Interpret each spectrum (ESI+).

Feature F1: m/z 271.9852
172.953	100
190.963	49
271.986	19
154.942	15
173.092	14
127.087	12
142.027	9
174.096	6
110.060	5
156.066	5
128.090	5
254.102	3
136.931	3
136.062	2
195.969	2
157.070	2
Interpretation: Likely inorganic or metal-containing ion. Confidence 0.80. Elutes at 204 s.

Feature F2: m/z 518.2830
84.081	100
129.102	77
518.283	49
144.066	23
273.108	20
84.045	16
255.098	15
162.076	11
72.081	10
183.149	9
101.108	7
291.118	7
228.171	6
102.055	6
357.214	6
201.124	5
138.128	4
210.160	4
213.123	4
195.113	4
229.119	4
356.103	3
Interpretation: Best ion formula, uncertain: C22H40N5O9+. Confidence 0.57. Elutes at 215 s.
Fragment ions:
  72.081 = C4H10N+
  84.045 = C4H6NO+
  84.081 = C5H10N+
  101.108 = C5H13N2+
  102.055 = C4H8NO2+
  129.102 = C6H13N2O+
  138.128 = C9H16N+
  144.066 = C6H10NO3+
  162.076 = C6H12NO4+
  183.149 = C10H19N2O+
  201.124 = C9H17N2O3+
  210.160 = C11H20N3O+
  213.123 = C10H17N2O3+
  228.171 = C11H22N3O2+
  255.098 = C11H15N2O5+
  273.108 = C11H17N2O6+
  291.118 = C11H19N2O7+
  518.283 = precursor

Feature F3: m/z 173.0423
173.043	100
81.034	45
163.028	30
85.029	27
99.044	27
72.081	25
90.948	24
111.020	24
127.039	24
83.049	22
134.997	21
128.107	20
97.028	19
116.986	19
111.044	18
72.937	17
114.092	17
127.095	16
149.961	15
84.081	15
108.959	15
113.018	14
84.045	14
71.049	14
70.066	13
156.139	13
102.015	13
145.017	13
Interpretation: Small ions: 71.049 C4H7O+. No formula scored well. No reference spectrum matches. Elutes at 106 s.

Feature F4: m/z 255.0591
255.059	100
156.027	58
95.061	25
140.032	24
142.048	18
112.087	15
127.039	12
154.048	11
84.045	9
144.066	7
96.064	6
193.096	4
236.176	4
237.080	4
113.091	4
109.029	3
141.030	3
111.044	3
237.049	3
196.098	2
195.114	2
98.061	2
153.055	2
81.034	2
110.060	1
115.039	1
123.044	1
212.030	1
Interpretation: C8H12N2NaO6+; most likely C8H12N2O6 as [M+Na]+. No structure assigned. This scan alone may not settle the call. Confidence 0.80. Elutes at 224 s.
Chance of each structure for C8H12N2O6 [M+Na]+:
  2-[(2-acetamidoacetyl)amino]butanedioic acid, CC(=O)NCC(=O)NC(CC(=O)O)C(=O)O: 0.31
  2-(2-formamidopropanoylamino)butanedioic acid, CC(NC=O)C(=O)NC(CC(=O)O)C(=O)O: 0.03
  none of these: 0.66
Fragment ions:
  84.045 = C4H6NO+
  95.061 = C5H7N2+
  109.029 = C6H5O2+
  111.044 = C6H7O2+
  127.039 = C6H7O3+
  140.032 = C4H7NNaO3+
  141.030 = C5H5N2O3+
  142.048 = C4H9NNaO3+
  144.066 = C6H10NO3+
  154.048 = C5H9NNaO3+
  156.027 = C4H7NNaO4+ loss of C4H5NO2
  237.049 = C8H10N2NaO5+ loss of H2O
  255.059 = precursor

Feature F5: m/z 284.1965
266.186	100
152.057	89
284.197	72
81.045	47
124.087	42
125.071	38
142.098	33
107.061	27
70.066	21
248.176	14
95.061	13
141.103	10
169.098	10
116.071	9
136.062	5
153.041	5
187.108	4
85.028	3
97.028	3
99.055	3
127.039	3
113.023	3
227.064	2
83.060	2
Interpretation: C14H26N3O3+; most likely C14H25N3O3 as [M+H]+. No structure assigned. This scan alone may not settle the call. Confidence 0.84. Elutes at 133 s.
Fragment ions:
  70.066 = C4H8N+
  81.045 = C4H5N2+
  95.061 = C5H7N2+
  107.061 = C6H7N2+
  116.071 = C5H10NO2+
  124.087 = C6H10N3+
  125.071 = C6H9N2O+
  141.103 = C7H13N2O+
  142.098 = C6H12N3O+
  169.098 = C8H13N2O2+
  248.176 = C14H22N3O+ loss of 2 H2O
  266.186 = C14H24N3O2+ loss of H2O
  284.197 = precursor

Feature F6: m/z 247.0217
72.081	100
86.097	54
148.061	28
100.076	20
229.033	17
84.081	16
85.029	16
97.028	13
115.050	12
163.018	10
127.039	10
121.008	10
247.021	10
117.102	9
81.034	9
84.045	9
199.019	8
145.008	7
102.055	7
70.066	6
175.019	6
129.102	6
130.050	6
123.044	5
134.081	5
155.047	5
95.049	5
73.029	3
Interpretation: Small ions: 130.050 C5H8NO3+, 127.039 C6H7O3+, 115.050 C4H7N2O2+, 102.055 C4H8NO2+, 85.029 C4H5O2+, 84.045 C4H6NO+, 81.034 C5H5O+, 70.066 C4H8N+. No formula scored well. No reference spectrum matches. Elutes at 79 s.

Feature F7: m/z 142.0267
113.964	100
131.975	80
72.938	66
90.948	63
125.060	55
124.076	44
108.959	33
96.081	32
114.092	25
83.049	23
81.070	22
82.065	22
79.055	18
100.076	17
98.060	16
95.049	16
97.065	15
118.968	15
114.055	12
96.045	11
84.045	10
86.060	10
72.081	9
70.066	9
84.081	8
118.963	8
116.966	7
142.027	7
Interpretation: No formula scored well. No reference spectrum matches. Elutes at 189 s.

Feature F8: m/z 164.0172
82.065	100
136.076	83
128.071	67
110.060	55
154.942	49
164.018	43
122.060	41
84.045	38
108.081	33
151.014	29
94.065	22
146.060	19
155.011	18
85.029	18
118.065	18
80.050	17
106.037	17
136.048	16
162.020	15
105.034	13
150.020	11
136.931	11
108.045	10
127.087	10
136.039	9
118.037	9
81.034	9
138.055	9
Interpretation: No formula scored well. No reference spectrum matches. Elutes at 190 s.

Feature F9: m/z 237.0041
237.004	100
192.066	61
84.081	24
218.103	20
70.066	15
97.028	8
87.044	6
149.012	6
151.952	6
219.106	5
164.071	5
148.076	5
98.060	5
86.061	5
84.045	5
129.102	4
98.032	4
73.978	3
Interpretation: No formula scored well. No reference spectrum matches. Elutes at 63 s.

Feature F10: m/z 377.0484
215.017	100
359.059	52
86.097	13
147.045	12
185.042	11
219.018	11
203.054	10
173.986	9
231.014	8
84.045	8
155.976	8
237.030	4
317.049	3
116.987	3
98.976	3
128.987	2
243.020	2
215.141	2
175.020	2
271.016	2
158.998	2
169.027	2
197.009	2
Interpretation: Small ions: 86.097 C5H12N+, 84.045 C4H6NO+. No formula scored well. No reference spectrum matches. Elutes at 176 s.

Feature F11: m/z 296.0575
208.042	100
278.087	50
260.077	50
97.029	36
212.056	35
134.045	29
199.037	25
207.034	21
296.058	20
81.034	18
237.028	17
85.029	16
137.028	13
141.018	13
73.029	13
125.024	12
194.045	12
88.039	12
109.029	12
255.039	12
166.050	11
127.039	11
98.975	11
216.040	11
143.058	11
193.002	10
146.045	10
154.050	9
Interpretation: Small ions: 127.039 C6H7O3+, 125.024 C6H5O3+, 97.029 C5H5O2+, 88.039 C3H6NO2+, 85.029 C4H5O2+, 81.034 C5H5O+, 73.029 C3H5O2+. No formula scored well. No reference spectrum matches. Elutes at 99 s.

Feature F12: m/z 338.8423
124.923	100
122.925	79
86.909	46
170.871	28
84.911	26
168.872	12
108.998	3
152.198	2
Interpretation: Likely inorganic or metal-containing ion. Confidence 0.80. Elutes at 59 s.

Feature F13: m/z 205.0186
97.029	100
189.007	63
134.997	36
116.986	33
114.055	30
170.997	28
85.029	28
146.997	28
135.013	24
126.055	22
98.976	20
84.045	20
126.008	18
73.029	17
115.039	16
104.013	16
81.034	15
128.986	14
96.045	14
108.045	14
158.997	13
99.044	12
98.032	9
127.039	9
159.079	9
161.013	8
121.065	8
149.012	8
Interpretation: Small ions: 127.039 C6H7O3+, 115.039 C5H7O3+, 97.029 C5H5O2+, 85.029 C4H5O2+, 81.034 C5H5O+, 73.029 C3H5O2+. No formula scored well. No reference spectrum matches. Elutes at 181 s.

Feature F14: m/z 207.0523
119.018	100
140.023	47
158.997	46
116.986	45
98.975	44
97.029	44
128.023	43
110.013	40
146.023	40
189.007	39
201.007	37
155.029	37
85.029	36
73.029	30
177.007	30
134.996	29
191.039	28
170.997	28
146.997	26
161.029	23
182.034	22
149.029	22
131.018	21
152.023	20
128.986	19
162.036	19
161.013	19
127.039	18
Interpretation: Small ions: 97.029 C5H5O2+, 85.029 C4H5O2+, 73.029 C3H5O2+. No formula scored well. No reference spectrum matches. Elutes at 82 s.

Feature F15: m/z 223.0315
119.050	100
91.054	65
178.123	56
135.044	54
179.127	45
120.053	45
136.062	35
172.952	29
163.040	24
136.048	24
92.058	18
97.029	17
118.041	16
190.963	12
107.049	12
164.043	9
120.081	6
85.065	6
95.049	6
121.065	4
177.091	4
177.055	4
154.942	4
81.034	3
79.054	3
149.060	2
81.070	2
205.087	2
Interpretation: No formula scored well. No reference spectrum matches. Elutes at 205 s.

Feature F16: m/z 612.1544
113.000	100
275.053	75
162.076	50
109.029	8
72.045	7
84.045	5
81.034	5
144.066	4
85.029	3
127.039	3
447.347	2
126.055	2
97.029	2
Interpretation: Small ions: 84.045 C4H6NO+, 72.045 C3H6NO+. Ranked ion formulas (unconfirmed): C24H31NNaO16+, score 0.30; C19H35NO19P+, score 0.24. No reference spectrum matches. Elutes at 116 s.

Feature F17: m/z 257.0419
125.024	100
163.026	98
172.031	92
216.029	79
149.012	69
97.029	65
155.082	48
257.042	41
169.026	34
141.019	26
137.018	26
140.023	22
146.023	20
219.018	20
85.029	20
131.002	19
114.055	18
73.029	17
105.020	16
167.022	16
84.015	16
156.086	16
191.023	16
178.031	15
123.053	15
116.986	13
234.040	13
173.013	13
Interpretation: Small ions: 141.019 C6H5O4+, 125.024 C6H5O3+, 114.055 C5H8NO2+, 85.029 C4H5O2+, 73.029 C3H5O2+. No formula scored well. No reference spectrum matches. Elutes at 124 s.

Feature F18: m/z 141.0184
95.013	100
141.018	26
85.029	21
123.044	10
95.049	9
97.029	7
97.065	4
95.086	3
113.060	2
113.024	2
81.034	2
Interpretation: C6H5O4+; most likely C6H4O4 as [M+H]+. No structure assigned. Confidence 0.79. Elutes at 177 s.
Chance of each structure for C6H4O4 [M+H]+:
  2-(furan-2-yl)-2-oxoacetic acid, O=C(O)C(=O)c1ccco1: 0.13
  none of these: 0.87
Fragment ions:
  85.029 = C4H5O2+ loss of C2O2
  95.013 = C5H3O2+ loss of CH2O2
  97.029 = C5H5O2+ loss of CO2
  141.018 = precursor

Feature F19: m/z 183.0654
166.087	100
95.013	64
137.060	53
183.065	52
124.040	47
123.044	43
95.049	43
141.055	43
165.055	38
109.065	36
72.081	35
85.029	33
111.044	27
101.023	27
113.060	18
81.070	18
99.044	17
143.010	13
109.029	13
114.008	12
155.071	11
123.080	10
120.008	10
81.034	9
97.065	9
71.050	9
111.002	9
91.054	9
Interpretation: C9H11O4+; most likely C9H10O4 as [M+H]+. No structure assigned. Confidence 0.78. Elutes at 148 s.
Fragment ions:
  71.050 = C4H7O+
  81.034 = C5H5O+
  81.070 = C6H9+
  85.029 = C4H5O2+ loss of C5H6O2
  91.054 = C7H7+ loss of C2H4O4
  95.013 = C5H3O2+ loss of C4H8O2
  95.049 = C6H7O+ loss of C3H4O3
  97.065 = C6H9O+ loss of C3H2O3
  99.044 = C5H7O2+ loss of C4H4O2
  101.023 = C4H5O3+ loss of C5H6O
  109.029 = C6H5O2+ loss of C3H6O2
  109.065 = C7H9O+ loss of C2H2O3
  111.044 = C6H7O2+ loss of C3H4O2
  113.060 = C6H9O2+ loss of C3H2O2
  123.044 = C7H7O2+ loss of C2H4O2
  137.060 = C8H9O2+ loss of CH2O2
  141.055 = C7H9O3+ loss of C2H2O
  155.071 = C8H11O3+ loss of CO
  165.055 = C9H9O3+ loss of H2O
  183.065 = precursor

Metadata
Sample origin: Solanum lycopersicum
Acquired on: Q Exactive
Run details: extract: methanol-water (1:1); material: Mesocarp; method: Scherzo column, positive ESI, Q Exactive
Title: Tomato Endophyte Positive Mode
MassIVE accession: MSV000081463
